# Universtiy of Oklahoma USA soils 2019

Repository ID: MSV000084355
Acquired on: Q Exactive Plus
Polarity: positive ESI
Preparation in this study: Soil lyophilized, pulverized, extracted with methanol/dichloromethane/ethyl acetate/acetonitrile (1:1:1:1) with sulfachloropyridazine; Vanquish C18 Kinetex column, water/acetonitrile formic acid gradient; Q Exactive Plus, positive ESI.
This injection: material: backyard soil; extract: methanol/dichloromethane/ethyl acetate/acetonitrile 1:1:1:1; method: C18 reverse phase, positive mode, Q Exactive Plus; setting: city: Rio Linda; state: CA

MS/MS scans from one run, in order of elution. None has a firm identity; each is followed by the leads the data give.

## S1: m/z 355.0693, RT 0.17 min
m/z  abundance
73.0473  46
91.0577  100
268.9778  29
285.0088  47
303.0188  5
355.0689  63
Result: Reads as siloxane background ion. Confidence 0.95.

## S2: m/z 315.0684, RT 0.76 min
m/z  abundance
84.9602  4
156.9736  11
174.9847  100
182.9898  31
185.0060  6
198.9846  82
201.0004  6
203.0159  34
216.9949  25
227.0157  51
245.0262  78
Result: Probably not a sample metabolite as such: iron adduct ion, FeC16H19O3+. Confidence 0.64.

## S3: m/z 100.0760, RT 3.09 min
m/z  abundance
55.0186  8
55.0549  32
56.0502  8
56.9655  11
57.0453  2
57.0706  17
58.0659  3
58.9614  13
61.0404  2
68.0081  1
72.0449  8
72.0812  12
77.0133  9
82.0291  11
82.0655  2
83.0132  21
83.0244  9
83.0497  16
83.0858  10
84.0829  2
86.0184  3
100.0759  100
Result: C5H10NO+; most likely C5H9NO as [M+H]+. No structure assigned. Confidence 0.71.
Assigned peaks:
  55.0186 C3H3O+ (loss of C2H7N)
  55.0549 C4H7+ (loss of CH3NO)
  56.0502 C3H6N+ (loss of C2H4O)
  57.0706 C4H9+ (loss of HNCO)
  58.0659 C3H8N+ (loss of C2H2O)
  72.0449 C3H6NO+ (loss of C2H4)
  72.0812 C4H10N+ (loss of CO)
  82.0655 C5H8N+ (loss of H2O)
  83.0497 C5H7O+ (loss of NH3)
  100.0759 C5H10NO+ precursor

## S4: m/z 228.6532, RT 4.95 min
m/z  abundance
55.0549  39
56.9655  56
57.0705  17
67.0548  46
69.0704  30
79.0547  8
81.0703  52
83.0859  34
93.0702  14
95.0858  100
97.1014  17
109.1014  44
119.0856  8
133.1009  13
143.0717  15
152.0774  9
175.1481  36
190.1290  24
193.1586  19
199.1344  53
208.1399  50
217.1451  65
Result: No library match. No confident formula.

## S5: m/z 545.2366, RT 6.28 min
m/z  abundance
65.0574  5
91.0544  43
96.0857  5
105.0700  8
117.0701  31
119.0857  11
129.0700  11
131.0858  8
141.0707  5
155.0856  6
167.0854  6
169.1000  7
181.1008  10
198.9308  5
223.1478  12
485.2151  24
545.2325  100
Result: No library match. Candidate ion formulas, none certain: C27H38NaO10+ (score 0.38, explains 87%); C29H37O10+ (score 0.34, explains 82%). Neutral losses: C2H4O2 to 485.2151. Low-mass fragments fit 155.0856 C12H11+, 141.0707 C11H9+, 131.0858 C10H11+, 129.0700 C10H9+, 119.0857 C9H11+, 117.0701 C9H9+, 105.0700 C8H9+, 91.0544 C7H7+. Possible markers: 91.0544 (benzyl or tropylium).

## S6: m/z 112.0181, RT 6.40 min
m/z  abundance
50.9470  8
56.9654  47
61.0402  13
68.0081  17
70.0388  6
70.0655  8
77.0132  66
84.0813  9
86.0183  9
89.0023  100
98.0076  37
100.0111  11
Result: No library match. No confident formula.

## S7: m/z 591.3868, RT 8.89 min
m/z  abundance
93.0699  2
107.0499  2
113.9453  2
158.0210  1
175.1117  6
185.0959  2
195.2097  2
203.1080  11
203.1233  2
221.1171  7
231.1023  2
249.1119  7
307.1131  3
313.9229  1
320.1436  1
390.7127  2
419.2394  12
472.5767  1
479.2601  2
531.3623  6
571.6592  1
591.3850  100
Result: C32H56NaO8+; most likely C32H56O8 as [M+Na]+. No structure assigned. Confidence 0.80.
Assigned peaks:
  93.0699 C7H9+
  107.0499 C7H7O+
  158.0210 C6H6O5+•
  175.1117 C12H15O+
  185.0959 C13H13O+
  203.1080 C13H15O2+
  221.1171 C13H17O3+
  231.1023 C14H15O3+
  249.1119 C14H17O4+
  419.2394 C22H36NaO6+
  479.2601 C24H40NaO8+
  591.3850 C32H56NaO8+ precursor

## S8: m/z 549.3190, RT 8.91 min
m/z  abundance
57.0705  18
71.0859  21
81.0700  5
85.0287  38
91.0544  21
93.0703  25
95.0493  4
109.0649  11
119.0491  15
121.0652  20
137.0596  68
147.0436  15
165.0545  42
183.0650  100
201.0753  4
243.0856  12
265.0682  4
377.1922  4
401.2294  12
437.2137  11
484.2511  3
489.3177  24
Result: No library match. Candidate ion formulas, none certain: C27H50O9P+ (score 0.29, explains 96%); C26H49N2O8S+ (score 0.13, explains 96%). Low-mass fragments fit 121.0652 C8H9O+, 93.0703 C7H9+, 91.0544 C7H7+, 85.0287 C4H5O2+, 81.0700 C6H9+, 71.0859 C5H11+, 57.0705 C4H9+. Possible markers: 91.0544 (benzyl or tropylium).

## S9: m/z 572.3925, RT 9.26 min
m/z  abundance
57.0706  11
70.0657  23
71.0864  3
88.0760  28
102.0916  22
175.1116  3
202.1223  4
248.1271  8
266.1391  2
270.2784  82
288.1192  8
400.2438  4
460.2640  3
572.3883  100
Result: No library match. No confident formula. Low-mass fragments fit 88.0760 C4H10NO+, 70.0657 C4H8N+, 57.0706 C4H9+. Possible markers: 70.0657 (proline immonium).

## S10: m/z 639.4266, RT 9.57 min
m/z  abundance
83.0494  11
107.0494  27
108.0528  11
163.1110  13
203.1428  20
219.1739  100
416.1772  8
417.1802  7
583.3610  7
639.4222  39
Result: C39H59O7+; most likely C39H58O7 as [M+H]+. No structure assigned. Confidence 0.73.
Structure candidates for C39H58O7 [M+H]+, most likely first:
  CC(C)(C)c1cc(CCC(=O)OCC2(COC(=O)CCc3cc(C(C)(C)C)c(O)c(C(C)(C)C)c3)COC2)cc(C(C)(C)C)c1O (0.37)
  something else (0.63)
Assigned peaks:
  83.0494 C5H7O+
  107.0494 C7H7O+
  203.1428 C14H19O+
  219.1739 C15H23O+
  583.3610 C35H51O7+ (loss of C4H8)
  639.4222 C39H59O7+ precursor

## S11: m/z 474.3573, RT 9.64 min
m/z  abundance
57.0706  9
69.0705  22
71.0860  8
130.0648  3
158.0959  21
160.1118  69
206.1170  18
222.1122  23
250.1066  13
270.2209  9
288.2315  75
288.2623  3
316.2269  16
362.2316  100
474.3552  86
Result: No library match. Candidate ion formulas, none certain: C29H48NO4+ (score 0.88, explains 90%). Under C29H48NO4+: main product ions: 362.2316 C21H32NO4+, 316.2269 C20H30NO2+, 288.2315 C19H30NO+, 270.2209 C19H28N+, 250.1066 C13H16NO4+, 222.1122 C12H16NO3+, 206.1170 C12H16NO2+, 160.1118 C11H14N+, 158.0959 C11H12N+, 71.0860 C5H11+, 69.0705 C5H9+, 57.0706 C4H9+.

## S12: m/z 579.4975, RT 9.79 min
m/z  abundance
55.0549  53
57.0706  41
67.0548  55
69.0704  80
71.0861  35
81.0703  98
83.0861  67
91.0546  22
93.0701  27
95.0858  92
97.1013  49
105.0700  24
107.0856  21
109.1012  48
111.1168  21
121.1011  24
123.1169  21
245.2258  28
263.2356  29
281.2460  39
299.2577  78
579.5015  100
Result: Tentative composition C36H67O5+. This scan alone may not settle the call. Confidence 0.74.
Assigned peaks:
  55.0549 C4H7+
  57.0706 C4H9+
  67.0548 C5H7+
  69.0704 C5H9+
  71.0861 C5H11+
  81.0703 C6H9+
  83.0861 C6H11+
  91.0546 C7H7+
  93.0701 C7H9+
  95.0858 C7H11+
  97.1013 C7H13+
  105.0700 C8H9+
  107.0856 C8H11+
  109.1012 C8H13+
  111.1168 C8H15+
  121.1011 C9H13+
  123.1169 C9H15+
  245.2258 C18H29+
  299.2577 C18H35O3+
  579.5015 C36H67O5+ precursor

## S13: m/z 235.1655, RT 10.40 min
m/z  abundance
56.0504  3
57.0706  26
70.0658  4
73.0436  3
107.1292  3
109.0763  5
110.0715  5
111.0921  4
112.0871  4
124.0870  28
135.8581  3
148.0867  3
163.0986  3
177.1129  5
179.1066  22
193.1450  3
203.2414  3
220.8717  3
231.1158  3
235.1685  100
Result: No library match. No confident formula. Low-mass fragments fit 148.0867 C8H10N3+, 70.0658 C4H8N+, 57.0706 C4H9+, 56.0504 C3H6N+.

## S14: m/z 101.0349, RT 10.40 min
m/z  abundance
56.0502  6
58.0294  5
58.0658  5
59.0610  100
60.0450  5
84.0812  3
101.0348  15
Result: C3H5N2O2+; most likely C3H4N2O2 as [M+H]+. No structure assigned. Some main peaks are unassigned, so the spectrum may be mixed.

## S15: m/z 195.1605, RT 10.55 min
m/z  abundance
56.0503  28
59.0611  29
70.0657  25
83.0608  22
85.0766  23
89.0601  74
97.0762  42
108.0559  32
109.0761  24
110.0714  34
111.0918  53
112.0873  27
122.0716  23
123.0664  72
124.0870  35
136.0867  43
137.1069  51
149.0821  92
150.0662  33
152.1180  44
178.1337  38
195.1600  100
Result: Tentative composition C10H19N4+. Confidence 0.75.
Assigned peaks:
  56.0503 C3H6N+
  59.0611 C2H7N2+
  70.0657 C4H8N+
  83.0608 C4H7N2+
  85.0766 C4H9N2+
  97.0762 C5H9N2+ (loss of C5H10N2)
  108.0559 C5H6N3+ (loss of C5H13N)
  109.0761 C6H9N2+ (loss of C4H10N2)
  110.0714 C5H8N3+ (loss of C5H11N)
  111.0918 C6H11N2+ (loss of C4H8N2)
  112.0873 C5H10N3+ (loss of C5H9N)
  122.0716 C6H8N3+ (loss of C4H11N)
  123.0664 C5H7N4+ (loss of C5H12)
  124.0870 C6H10N3+ (loss of C4H9N)
  136.0867 C7H10N3+ (loss of C3H9N)
  137.1069 C8H13N2+ (loss of C2H6N2)
  152.1180 C8H14N3+ (loss of C2H5N)
  178.1337 C10H16N3+ (loss of NH3)
  195.1600 C10H19N4+ precursor

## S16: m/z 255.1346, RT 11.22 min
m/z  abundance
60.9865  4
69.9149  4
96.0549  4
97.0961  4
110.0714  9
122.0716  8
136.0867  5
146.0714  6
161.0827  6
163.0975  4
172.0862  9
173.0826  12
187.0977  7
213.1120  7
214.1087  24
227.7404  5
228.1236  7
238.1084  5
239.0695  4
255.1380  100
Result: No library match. No confident formula. Neutral losses: NH3 to 238.1084, HCN to 228.1236.

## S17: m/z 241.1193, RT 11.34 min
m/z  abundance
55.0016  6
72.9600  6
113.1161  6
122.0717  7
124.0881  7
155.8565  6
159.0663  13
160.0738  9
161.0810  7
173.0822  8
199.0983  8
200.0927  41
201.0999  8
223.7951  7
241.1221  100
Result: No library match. Candidate ion formulas, none certain: C11H17N2O4+ (score 0.10, explains 57%).

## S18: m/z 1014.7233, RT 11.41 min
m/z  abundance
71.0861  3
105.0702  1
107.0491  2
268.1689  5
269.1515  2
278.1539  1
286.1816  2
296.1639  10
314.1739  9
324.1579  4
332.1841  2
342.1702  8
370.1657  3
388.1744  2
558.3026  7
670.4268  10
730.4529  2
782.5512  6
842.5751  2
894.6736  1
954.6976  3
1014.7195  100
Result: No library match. No confident formula. Low-mass fragments fit 105.0702 C8H9+, 71.0861 C5H11+.

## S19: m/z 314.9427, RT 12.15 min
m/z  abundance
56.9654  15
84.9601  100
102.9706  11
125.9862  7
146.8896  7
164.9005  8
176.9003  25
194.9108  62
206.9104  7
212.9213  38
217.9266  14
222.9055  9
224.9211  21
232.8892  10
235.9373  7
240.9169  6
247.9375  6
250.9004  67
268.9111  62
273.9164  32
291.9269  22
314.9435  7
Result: Reads as inorganic or metal-containing ion. Confidence 0.80.
